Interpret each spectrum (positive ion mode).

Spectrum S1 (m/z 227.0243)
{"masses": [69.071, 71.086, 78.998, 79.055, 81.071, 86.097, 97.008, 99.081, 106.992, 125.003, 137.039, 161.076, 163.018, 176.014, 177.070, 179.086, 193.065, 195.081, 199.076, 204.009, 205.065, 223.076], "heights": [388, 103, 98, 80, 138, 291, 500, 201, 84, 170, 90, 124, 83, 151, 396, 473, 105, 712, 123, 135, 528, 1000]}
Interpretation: Fragments with one fitting formula: 79.055 C6H7+, 69.071 C5H9+. The spectrum may be mixed. RT 6.4 min. CE 55.

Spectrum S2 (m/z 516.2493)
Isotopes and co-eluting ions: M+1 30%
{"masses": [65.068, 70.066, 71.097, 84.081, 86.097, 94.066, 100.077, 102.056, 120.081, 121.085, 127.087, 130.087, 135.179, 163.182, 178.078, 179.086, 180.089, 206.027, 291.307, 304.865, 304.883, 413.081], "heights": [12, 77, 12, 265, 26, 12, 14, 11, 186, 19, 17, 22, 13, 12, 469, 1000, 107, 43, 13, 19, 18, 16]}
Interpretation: Tentatively CNCCCC(NC(=O)C(Cc1ccccc1)NC(=O)OCC1c2ccccc2-c2ccccc21)C(=O)O or a related isomer (C30H33N3O5, [M+H]+). Confidence 0.52. RT 6.4 min. CE 55.
Peak assignments: 179.086: C14H11+; 178.078: C14H10+•; 120.081: C8H10N+; 84.081: C5H10N+; 70.066: C4H8N+

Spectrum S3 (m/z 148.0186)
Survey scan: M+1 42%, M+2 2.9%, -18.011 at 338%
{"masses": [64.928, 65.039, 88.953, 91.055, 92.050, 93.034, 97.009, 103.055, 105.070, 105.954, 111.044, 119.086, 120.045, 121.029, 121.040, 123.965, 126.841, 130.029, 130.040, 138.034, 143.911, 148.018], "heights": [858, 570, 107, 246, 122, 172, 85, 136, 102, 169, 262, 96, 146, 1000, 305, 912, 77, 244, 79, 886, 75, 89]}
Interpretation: Not annotated. RT 6.5 min. CE 55.

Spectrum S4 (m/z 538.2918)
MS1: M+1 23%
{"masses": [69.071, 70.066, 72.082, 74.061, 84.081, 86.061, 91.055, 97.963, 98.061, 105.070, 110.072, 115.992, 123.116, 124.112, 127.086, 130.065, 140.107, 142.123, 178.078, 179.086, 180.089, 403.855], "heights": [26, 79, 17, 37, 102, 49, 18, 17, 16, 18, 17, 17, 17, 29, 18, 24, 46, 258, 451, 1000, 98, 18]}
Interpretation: Candidate ion formulas, none certain: C30H40N3O6+ (score 0.44, explains 81%). Fragments with one fitting formula: 142.123 C8H16NO+, 84.081 C5H10N+, 70.066 C4H8N+. RT 6.5 min. CE 55.

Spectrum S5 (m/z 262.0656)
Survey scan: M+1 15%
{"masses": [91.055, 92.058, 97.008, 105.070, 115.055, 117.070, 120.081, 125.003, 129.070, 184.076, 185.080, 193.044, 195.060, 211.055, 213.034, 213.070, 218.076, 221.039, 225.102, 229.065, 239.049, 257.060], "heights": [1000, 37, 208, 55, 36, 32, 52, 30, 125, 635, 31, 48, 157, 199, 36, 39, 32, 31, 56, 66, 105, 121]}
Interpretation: Fragments with one fitting formula: 129.070 C10H9+, 120.081 C8H10N+, 105.070 C8H9+, 91.055 C7H7+. RT 6.5 min. CE 55.

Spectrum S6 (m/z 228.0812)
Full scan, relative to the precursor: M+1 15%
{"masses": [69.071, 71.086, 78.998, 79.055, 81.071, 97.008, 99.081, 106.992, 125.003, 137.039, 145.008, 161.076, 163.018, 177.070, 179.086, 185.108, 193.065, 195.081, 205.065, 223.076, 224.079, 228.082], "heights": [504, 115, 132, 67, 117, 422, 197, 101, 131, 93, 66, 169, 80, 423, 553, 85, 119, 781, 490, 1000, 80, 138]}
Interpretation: Fragments with one fitting formula: 99.081 C6H11O+, 81.071 C6H9+, 79.055 C6H7+, 71.086 C5H11+, 69.071 C5H9+. RT 6.5 min. CE 55.

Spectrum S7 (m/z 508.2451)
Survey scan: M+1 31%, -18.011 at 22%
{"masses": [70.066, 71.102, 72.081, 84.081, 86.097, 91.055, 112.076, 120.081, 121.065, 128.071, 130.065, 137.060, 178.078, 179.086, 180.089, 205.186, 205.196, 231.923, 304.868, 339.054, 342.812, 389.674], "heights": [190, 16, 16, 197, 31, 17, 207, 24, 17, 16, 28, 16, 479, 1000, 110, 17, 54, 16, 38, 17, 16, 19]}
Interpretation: Tentatively CC(C)CC(NC(=O)C1CCCN1C(=O)CNC(=O)OCC1c2ccccc2-c2ccccc21)C(=O)O or a related isomer (C28H33N3O6, [M+H]+). Likely class: Polypeptides. Confidence 0.52. RT 6.5 min. CE 55.
Peak assignments: 205.196: C15H25+; 179.086: C14H11+; 178.078: C14H10+•; 112.076: C6H10NO+; 84.081: C5H10N+; 70.066: C4H8N+
Chance of each structure for C28H33N3O6 [M+H]+: 0.18 CC(C)CC(NC(=O)C1CCCN1C(=O)CNC(=O)OCC1c2ccccc2-c2ccccc21)C(=O)O; 0.05 CC(C)CC(NC(=O)CNC(=O)OCC1c2ccccc2-c2ccccc21)C(=O)N1CCCC1C(=O)O (in silico); 0.77 other

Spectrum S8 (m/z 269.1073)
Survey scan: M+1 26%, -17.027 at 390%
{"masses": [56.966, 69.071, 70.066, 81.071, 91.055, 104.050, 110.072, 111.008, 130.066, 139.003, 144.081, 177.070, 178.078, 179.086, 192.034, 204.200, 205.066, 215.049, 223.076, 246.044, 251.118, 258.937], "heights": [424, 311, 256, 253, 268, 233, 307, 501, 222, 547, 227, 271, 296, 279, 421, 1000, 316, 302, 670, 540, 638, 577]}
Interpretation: Fragments with one fitting formula: 144.081 C10H10N+, 130.066 C9H8N+, 110.072 C5H8N3+, 104.050 C7H6N+, 91.055 C7H7+, 81.071 C6H9+, 70.066 C4H8N+, 69.071 C5H9+. RT 6.4 min. CE 55.

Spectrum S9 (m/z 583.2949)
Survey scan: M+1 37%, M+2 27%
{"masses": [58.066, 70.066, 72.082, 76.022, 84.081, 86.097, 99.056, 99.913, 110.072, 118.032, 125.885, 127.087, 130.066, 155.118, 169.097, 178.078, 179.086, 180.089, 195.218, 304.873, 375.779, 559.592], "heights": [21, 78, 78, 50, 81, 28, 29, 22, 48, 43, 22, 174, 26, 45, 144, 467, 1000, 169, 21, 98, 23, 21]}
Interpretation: Candidate ion formulas, none certain: C31H43N4O5S+ (score 0.13, explains 78%). Fragments with one fitting formula: 169.097 C8H13N2O2+, 127.087 C6H11N2O+, 84.081 C5H10N+, 72.082 C4H10N+, 70.066 C4H8N+. RT 6.4 min. CE 55.

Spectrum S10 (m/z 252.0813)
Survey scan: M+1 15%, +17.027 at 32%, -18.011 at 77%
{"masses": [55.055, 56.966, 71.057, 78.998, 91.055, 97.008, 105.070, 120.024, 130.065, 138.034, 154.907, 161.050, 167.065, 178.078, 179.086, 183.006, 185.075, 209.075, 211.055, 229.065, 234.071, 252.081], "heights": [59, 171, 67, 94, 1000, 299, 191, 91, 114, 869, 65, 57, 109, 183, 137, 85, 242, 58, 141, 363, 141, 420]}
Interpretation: Neutral losses: H2O to 234.071. Fragments with one fitting formula: 105.070 C8H9+, 91.055 C7H7+, 55.055 C4H7+. RT 6.5 min. CE 55.

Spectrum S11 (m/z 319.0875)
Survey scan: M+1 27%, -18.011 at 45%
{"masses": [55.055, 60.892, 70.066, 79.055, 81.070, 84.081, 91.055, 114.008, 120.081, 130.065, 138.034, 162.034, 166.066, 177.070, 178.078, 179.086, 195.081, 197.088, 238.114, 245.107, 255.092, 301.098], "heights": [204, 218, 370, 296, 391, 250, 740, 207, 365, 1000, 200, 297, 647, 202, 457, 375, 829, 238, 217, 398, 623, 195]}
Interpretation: Fragments with one fitting formula: 130.065 C9H8N+, 120.081 C8H10N+, 91.055 C7H7+, 84.081 C5H10N+, 81.070 C6H9+, 79.055 C6H7+, 70.066 C4H8N+. RT 6.4 min. CE 55.

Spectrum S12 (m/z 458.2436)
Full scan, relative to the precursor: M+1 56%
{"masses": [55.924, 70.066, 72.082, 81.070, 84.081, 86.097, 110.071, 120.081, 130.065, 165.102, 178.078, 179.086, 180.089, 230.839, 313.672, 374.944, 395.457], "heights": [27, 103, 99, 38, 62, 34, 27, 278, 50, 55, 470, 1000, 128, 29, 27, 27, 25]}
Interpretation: Ion formula probably C28H32N3O3+. Confidence 0.65. RT 6.4 min. CE 55.
Peak assignments: 179.086: C14H11+; 178.078: C14H10+•; 165.102: C9H13N2O+; 130.065: C9H8N+; 120.081: C8H10N+; 84.081: C5H10N+; 72.082: C4H10N+; 70.066: C4H8N+

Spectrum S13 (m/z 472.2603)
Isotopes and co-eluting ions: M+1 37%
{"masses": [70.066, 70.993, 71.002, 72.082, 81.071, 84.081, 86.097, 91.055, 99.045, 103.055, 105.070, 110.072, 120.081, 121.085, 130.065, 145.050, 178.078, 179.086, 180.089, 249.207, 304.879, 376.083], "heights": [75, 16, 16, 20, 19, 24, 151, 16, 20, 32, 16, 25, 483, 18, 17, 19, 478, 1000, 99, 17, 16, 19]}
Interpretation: Ion formula probably C29H34N3O3+. Confidence 0.58. RT 6.5 min. CE 55.
Peak assignments: 179.086: C14H11+; 178.078: C14H10+•; 120.081: C8H10N+; 86.097: C5H12N+; 70.066: C4H8N+

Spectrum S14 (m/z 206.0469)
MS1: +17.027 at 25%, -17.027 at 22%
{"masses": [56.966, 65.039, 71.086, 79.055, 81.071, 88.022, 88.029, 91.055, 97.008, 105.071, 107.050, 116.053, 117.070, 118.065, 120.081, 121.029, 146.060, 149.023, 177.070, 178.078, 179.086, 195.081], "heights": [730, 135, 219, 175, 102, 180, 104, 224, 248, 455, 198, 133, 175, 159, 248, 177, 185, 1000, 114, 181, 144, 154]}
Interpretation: Fragments with one fitting formula: 146.060 C9H8NO+, 118.065 C8H8N+, 117.070 C9H9+, 107.050 C7H7O+, 91.055 C7H7+, 81.071 C6H9+, 79.055 C6H7+, 71.086 C5H11+. RT 6.5 min. CE 55.

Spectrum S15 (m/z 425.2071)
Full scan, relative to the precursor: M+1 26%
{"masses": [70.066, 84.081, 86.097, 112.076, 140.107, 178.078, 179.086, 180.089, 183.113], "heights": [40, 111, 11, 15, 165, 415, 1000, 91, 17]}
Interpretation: Tentatively CC(=O)N(C)CCCCC(NC(=O)OCC1c2ccccc2-c2ccccc21)C(=O)O or a related isomer (C24H28N2O5, [M+H]+). Confidence 0.51. RT 6.4 min. CE 55.
Peak assignments: 179.086: C14H11+; 178.078: C14H10+•; 140.107: C8H14NO+; 84.081: C5H10N+

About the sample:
Species: Bacteroides thetaiotaomicron
Acquired on: Thermo Q-Exactive HF
Time: 24 h
Treatment: 13C-labelled inulin tracer
Method: Fmoc-derivatization-LC-HRMS
Material: microbial cells
Strain: ATCC 29148
Data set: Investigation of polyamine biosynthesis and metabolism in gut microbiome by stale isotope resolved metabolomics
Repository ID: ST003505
